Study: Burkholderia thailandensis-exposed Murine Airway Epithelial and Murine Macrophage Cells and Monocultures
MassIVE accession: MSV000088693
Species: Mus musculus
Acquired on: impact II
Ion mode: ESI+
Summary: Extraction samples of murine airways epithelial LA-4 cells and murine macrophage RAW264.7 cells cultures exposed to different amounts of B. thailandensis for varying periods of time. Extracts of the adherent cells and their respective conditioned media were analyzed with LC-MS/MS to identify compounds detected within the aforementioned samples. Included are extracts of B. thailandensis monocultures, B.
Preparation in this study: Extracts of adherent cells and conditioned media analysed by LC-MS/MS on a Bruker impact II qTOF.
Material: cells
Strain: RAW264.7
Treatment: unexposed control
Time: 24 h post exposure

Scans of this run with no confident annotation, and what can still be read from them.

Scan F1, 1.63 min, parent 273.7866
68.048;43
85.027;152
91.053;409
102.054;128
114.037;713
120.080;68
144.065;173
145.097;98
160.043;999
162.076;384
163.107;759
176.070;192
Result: Unassigned.

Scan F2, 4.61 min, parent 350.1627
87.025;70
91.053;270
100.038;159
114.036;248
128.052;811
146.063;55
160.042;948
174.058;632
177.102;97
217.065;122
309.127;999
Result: By mass alone: 100.038 C4H6NO2+, 91.053 C7H7+.

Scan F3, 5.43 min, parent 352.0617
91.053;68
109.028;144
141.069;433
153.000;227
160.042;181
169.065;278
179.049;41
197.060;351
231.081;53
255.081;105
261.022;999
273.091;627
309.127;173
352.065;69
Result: By mass alone: 141.069 C11H9+, 109.028 C6H5O2+, 91.053 C7H7+.
